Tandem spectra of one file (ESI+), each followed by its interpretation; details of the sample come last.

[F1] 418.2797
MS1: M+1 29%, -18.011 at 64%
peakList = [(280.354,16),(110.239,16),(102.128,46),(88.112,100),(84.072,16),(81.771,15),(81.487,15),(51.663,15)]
Tentative composition C21H40NO7+. A better scan would help confirm this. RT = 20.0 min CE 30.

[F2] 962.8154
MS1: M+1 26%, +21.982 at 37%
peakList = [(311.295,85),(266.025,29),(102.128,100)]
Tentative composition C62H108NO6+. A better scan would help confirm this. RT = 20.0 min CE 30.

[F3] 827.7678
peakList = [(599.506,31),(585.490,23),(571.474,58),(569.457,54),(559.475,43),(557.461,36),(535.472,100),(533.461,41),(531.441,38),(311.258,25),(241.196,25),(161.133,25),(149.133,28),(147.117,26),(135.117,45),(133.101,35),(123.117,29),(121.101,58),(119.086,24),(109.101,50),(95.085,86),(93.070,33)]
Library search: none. No formula scored well. Small ions: 135.117 C10H15+, 133.101 C10H13+, 121.101 C9H13+, 109.101 C8H13+, 95.085 C7H11+. The spectrum may be mixed. RT = 20.0 min CE 30.

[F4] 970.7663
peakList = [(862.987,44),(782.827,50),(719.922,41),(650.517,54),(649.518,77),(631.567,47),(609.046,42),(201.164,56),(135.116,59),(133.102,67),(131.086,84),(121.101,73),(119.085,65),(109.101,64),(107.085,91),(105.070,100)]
Tentative composition C57H105NNaO9+. This ion alone may not settle the call. RT = 20.0 min CE 30.

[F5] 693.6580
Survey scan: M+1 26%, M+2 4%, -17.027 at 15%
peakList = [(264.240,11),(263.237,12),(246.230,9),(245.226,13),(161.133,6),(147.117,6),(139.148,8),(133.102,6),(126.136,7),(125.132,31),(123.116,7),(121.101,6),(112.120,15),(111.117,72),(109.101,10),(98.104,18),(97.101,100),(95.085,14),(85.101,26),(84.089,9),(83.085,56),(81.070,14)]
Tentative composition C44H86NO4+. What was isolated is the M+1 isotope of that ion. RT = 20.0 min CE 30.

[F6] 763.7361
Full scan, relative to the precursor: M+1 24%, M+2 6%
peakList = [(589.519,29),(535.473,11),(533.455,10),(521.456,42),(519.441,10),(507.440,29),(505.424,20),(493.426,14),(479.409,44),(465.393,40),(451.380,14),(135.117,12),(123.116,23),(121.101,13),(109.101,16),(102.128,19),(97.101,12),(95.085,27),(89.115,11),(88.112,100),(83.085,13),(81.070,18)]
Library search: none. No formula scored well. Small ions: 123.116 C9H15+, 102.128 C6H16N+, 95.085 C7H11+, 88.112 C5H14N+, 81.070 C6H9+. RT = 20.0 min CE 30.

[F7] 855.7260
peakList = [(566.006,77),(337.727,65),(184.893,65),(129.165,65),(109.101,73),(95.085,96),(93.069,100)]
Tentative composition C54H96NO6+. What was isolated is the M+1 isotope of that ion. RT = 20.0 min CE 30.

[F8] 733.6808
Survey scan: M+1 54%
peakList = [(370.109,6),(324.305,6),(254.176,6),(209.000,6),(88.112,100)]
Tentative composition C46H89N2O4+. This ion alone may not settle the call. RT = 20.0 min CE 30.

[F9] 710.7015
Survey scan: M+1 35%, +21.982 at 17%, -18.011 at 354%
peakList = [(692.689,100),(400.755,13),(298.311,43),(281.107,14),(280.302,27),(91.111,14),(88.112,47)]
Tentatively the lipid Cer 45:0;O3 (C45H91NO4, [M+H]+). RT = 20.0 min CE 30.

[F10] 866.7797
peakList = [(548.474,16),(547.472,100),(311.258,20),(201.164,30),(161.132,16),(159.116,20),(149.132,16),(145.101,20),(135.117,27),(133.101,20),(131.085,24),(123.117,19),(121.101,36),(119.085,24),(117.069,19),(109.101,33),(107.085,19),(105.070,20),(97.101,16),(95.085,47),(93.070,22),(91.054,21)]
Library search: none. No formula scored well. Small ions: 135.117 C10H15+, 121.101 C9H13+, 119.085 C9H11+, 109.101 C8H13+, 95.085 C7H11+. The spectrum may be mixed. RT = 20.0 min CE 30.

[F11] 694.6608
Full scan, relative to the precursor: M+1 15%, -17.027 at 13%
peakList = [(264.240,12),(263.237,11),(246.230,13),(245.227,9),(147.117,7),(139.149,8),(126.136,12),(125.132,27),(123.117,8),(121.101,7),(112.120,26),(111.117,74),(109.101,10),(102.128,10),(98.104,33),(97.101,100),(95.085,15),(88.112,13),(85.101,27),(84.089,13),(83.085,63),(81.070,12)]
Tentative composition C44H86NO4+. What was isolated is the M+2 isotope of that ion. RT = 20.0 min CE 30.

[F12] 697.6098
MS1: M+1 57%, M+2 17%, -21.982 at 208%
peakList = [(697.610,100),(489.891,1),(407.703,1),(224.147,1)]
Tentative composition C44H82NaO4+. This ion alone may not settle the call. RT = 20.0 min CE 30.

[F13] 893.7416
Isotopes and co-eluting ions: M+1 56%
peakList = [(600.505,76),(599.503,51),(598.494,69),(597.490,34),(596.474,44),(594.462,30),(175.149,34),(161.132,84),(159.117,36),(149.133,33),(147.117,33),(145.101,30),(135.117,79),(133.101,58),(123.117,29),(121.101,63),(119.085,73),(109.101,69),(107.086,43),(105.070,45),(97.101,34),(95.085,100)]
Composition C57H98NO6+; not identified further. Class: Glycerolipids. What was isolated is the M+1 isotope of that ion. RT = 20.0 min CE 30.

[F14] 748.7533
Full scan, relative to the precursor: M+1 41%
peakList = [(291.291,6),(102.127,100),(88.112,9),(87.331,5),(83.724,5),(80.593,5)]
Tentative composition C49H98NO3+. A better scan would help confirm this. RT = 20.0 min CE 30.

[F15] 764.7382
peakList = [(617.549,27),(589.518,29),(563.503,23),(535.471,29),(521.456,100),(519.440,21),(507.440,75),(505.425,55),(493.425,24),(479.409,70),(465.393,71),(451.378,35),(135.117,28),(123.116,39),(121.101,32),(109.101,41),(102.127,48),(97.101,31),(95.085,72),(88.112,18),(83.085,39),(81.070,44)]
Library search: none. No formula scored well. Small ions: 109.101 C8H13+, 102.127 C6H16N+, 95.085 C7H11+, 83.085 C6H11+, 81.070 C6H9+. The spectrum may be mixed. RT = 20.1 min CE 30.

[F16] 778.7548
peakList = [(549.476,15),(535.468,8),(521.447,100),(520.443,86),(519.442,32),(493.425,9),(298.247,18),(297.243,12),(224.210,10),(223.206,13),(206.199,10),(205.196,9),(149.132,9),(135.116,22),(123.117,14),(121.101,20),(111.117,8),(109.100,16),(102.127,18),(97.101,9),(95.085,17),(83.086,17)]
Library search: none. No formula scored well. Small ions: 135.116 C10H15+, 121.101 C9H13+, 102.127 C6H16N+, 95.085 C7H11+, 83.086 C6H11+. The spectrum may be mixed. RT = 20.1 min CE 30.

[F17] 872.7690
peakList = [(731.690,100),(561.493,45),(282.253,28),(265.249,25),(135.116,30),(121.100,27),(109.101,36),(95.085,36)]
Fragments: 731.690 C48H91O4+, 95.085 C7H11+. Tentative composition C55H102NO6+. The spectrum may be mixed. RT = 20.1 min CE 30.

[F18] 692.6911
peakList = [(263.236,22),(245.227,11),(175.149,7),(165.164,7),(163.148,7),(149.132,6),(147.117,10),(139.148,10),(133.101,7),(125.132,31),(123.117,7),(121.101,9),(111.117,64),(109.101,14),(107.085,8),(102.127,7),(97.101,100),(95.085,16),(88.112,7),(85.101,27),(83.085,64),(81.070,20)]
Likely formula C45H86O3 ([M+NH4]+, ion C45H90NO3+). The spectrum may be mixed. RT = 20.1 min CE 30.

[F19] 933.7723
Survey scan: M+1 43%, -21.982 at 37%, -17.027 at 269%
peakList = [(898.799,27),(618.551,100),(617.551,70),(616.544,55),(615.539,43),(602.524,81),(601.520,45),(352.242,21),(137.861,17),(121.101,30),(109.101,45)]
Tentative composition C60H102NO6+. What was isolated is the M+1 isotope of that ion. RT = 20.1 min CE 30.

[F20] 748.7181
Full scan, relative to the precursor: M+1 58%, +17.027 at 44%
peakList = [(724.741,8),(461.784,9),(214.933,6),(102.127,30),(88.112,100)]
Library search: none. Formula candidates: C48H94NO4+ (65% of fragment height). Small ions: 102.127 C6H16N+, 88.112 C5H14N+. RT = 20.1 min CE 30.

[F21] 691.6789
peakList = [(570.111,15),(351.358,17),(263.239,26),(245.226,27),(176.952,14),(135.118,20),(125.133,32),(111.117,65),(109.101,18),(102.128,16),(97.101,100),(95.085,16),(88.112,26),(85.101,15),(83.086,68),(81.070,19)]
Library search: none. No formula scored well. Small ions: 111.117 C8H15+, 97.101 C7H13+, 88.112 C5H14N+, 83.086 C6H11+, 81.070 C6H9+. RT = 20.1 min CE 30.

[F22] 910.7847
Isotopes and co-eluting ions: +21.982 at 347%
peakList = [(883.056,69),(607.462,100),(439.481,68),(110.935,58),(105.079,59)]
Tentative composition C58H104NO6+. A better scan would help confirm this. RT = 20.1 min CE 30.

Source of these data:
Mass spectrometer: Thermo Orbitrap ID-X Tribrid
Sample: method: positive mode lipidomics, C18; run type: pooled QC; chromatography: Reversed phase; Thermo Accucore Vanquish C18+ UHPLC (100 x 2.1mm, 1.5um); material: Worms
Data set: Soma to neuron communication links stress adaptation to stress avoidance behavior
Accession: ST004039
